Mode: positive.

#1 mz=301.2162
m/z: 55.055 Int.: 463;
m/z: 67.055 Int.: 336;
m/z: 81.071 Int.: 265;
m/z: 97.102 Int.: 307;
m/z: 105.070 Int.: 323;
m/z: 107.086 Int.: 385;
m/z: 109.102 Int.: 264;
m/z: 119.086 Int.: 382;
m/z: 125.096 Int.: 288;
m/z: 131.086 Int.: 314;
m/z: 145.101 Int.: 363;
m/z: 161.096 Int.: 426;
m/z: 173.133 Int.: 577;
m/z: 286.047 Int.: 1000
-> Composition C20H29O2+; not identified further. (p = 0.99). Energy setting: 27.5.
Structure candidates for C20H28O2 [M+H]+, most likely first: 4-hydroxyretinal, CC(C=CC=C(C)C=CC1=C(C)C(O)CCC1(C)C)=CC=O: 19% | 11-cis-3-hydroxyretinal, CC(C=CC=C(C)C=CC1=C(C)CC(O)CC1(C)C)=CC=O: 5% | CC(C=CC=C(C)C=CC12OC1(C)CCCC2(C)C)=CC=O: 4% | CC=C(C)C=CC=C(C)C=CC1=C(C)C(=O)C(O)CC1(C)C: 3% | none of these: 69%
Peak formulas, by exact mass: m/z 173.133 C13H17+ loss of C7H12O2 | m/z 161.096 C11H13O+ loss of C9H16O | m/z 145.101 C11H13+ loss of C9H16O2 | m/z 131.086 C10H11+ loss of C10H18O2 | m/z 125.096 C8H13O+ loss of C12H16O | m/z 119.086 C9H11+ loss of C11H18O2 | m/z 109.102 C8H13+ loss of C12H16O2 | m/z 107.086 C8H11+ loss of C12H18O2 | m/z 105.070 C8H9+ loss of C12H20O2 | m/z 97.102 C7H13+ | m/z 81.071 C6H9+ | m/z 67.055 C5H7+ | m/z 55.055 C4H7+

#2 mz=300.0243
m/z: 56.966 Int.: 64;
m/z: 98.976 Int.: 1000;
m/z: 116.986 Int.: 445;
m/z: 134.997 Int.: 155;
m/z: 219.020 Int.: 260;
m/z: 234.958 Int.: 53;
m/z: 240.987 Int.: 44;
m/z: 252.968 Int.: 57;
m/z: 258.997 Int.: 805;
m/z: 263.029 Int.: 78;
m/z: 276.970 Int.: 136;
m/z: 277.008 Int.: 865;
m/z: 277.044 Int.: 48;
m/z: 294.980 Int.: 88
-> Probably not a sample metabolite as such: calcium adduct ion, CaC6H14NO10+. (p = 0.62). Energy setting: 27.5.

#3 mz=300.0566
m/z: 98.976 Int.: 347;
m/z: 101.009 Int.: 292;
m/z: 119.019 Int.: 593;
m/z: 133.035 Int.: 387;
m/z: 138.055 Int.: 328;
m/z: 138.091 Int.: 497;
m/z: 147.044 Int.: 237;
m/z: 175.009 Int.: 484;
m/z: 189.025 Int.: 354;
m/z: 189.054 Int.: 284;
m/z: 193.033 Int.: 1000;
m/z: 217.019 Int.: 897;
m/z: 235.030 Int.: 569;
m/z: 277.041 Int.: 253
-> No annotation. Energy setting: 27.5.

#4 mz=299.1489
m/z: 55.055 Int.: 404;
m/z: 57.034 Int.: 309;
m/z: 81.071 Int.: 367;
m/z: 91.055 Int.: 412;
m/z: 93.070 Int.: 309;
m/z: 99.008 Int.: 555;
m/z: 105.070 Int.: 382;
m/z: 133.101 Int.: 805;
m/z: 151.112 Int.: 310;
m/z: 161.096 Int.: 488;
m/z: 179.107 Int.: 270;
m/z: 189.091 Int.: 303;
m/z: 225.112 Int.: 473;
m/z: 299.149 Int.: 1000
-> Ion C15H23O6+, likely [M+H]+ of C15H22O6; structure open. (p = 0.80). Energy setting: 27.5.
Peak formulas, by exact mass: m/z 299.149 C15H23O6+ (precursor) | m/z 225.112 C12H17O4+ loss of C3H6O2 | m/z 189.091 C12H13O2+ loss of C3H10O4 | m/z 179.107 C11H15O2+ loss of C4H8O4 | m/z 161.096 C11H13O+ loss of C4H10O5 | m/z 151.112 C10H15O+ loss of C5H8O5 | m/z 133.101 C10H13+ loss of C5H10O6 | m/z 105.070 C8H9+ loss of C7H14O6 | m/z 99.008 C4H3O3+ | m/z 93.070 C7H9+ | m/z 91.055 C7H7+ | m/z 81.071 C6H9+ | m/z 57.034 C3H5O+ | m/z 55.055 C4H7+

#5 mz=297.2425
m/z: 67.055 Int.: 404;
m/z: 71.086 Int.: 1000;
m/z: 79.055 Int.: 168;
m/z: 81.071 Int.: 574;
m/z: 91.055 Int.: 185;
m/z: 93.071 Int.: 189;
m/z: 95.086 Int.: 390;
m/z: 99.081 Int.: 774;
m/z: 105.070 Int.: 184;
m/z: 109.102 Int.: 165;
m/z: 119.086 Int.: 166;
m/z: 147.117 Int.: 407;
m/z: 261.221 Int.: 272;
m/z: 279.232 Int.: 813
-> Tentatively the lipid FA 18:2;O (C18H32O3, [M+H]+). (p = 0.59). Energy setting: 27.5.
Peak formulas, by exact mass: m/z 279.232 C18H31O2+ loss of H2O | m/z 261.221 C18H29O+ loss of 2 H2O | m/z 147.117 C11H15+ loss of C7H18O3 | m/z 119.086 C9H11+ loss of C9H22O3 | m/z 109.102 C8H13+ loss of C10H20O3 | m/z 105.070 C8H9+ loss of C10H24O3 | m/z 99.081 C6H11O+ loss of C12H22O2 | m/z 95.086 C7H11+ | m/z 93.071 C7H9+ | m/z 91.055 C7H7+ | m/z 81.071 C6H9+ | m/z 79.055 C6H7+ | m/z 71.086 C5H11+ | m/z 67.055 C5H7+

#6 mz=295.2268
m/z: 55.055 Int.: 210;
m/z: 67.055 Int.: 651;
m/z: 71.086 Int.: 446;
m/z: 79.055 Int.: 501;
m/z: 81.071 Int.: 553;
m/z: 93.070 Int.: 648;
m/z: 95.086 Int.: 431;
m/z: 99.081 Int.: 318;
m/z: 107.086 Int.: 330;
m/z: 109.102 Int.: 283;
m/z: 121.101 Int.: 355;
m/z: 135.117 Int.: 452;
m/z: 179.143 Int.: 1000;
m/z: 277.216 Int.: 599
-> Tentatively the lipid FA 18:3;O (C18H30O3, [M+H]+). (p = 0.54). Energy setting: 27.5.
Peak formulas, by exact mass: m/z 277.216 C18H29O2+ loss of H2O | m/z 179.143 C12H19O+ loss of C6H12O2 | m/z 135.117 C10H15+ loss of C8H16O3 | m/z 121.101 C9H13+ loss of C9H18O3 | m/z 109.102 C8H13+ loss of C10H18O3 | m/z 107.086 C8H11+ loss of C10H20O3 | m/z 99.081 C6H11O+ loss of C12H20O2 | m/z 95.086 C7H11+ | m/z 93.070 C7H9+ | m/z 81.071 C6H9+ | m/z 79.055 C6H7+ | m/z 71.086 C5H11+ | m/z 67.055 C5H7+ | m/z 55.055 C4H7+

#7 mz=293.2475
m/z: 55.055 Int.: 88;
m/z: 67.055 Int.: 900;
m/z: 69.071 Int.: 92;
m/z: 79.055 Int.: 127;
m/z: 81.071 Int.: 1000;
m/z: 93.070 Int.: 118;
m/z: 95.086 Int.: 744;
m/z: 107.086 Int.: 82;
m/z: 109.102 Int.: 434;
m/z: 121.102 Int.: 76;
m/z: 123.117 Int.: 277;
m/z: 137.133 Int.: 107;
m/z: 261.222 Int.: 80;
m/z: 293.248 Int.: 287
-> Tentatively the lipid FA 18:3 methyl ester (C19H32O2, [M+H]+). (p = 0.59). Energy setting: 27.5.
Peak formulas, by exact mass: m/z 293.248 C19H33O2+ (precursor) | m/z 261.222 C18H29O+ loss of CH4O | m/z 137.133 C10H17+ loss of C9H16O2 | m/z 123.117 C9H15+ loss of C10H18O2 | m/z 121.102 C9H13+ loss of C10H20O2 | m/z 109.102 C8H13+ loss of C11H20O2 | m/z 107.086 C8H11+ loss of C11H22O2 | m/z 95.086 C7H11+ loss of C12H22O2 | m/z 93.070 C7H9+ | m/z 81.071 C6H9+ | m/z 79.055 C6H7+ | m/z 69.071 C5H9+ | m/z 67.055 C5H7+ | m/z 55.055 C4H7+

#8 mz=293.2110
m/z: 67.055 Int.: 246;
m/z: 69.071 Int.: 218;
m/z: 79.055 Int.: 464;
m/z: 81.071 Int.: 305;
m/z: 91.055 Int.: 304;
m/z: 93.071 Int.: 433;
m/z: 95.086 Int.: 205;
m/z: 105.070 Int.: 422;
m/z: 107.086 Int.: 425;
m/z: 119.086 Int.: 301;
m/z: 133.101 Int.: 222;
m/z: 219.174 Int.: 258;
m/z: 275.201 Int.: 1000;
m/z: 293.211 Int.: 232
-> Ion C18H29O3+, likely [M+H]+ of C18H28O3; structure open. (p = 0.81). Energy setting: 27.5.
Peak formulas, by exact mass: m/z 293.211 C18H29O3+ (precursor) | m/z 275.201 C18H27O2+ loss of H2O | m/z 219.174 C15H23O+ loss of C3H6O2 | m/z 133.101 C10H13+ loss of C8H16O3 | m/z 119.086 C9H11+ loss of C9H18O3 | m/z 107.086 C8H11+ loss of C10H18O3 | m/z 105.070 C8H9+ loss of C10H20O3 | m/z 95.086 C7H11+ loss of C11H18O3 | m/z 93.071 C7H9+ | m/z 91.055 C7H7+ | m/z 81.071 C6H9+ | m/z 79.055 C6H7+ | m/z 69.071 C5H9+ | m/z 67.055 C5H7+

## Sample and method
Species named by the depositors: Gardenia jasminoides
Instrument: Q Exactive
Data set: Reference metabolome of Gardenia jasminoides, several tissues, redundant spectra removed
